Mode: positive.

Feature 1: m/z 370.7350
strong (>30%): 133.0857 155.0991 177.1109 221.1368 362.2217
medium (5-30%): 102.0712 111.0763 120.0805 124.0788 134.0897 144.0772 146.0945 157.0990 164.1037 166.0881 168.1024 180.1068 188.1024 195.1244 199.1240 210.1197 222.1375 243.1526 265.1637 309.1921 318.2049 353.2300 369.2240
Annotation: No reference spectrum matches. No formula scored well. Fragments with one fitting formula: 168.1024 C9H14NO2+, 120.0805 C8H10N+. Retention time: 231 s.

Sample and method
Organism: Homo sapiens
Acquired on: maXis
Study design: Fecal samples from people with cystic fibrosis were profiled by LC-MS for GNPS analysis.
Sample metadata: clinical group: cystic fibrosis; material: feces
Dataset: CF Fecal study
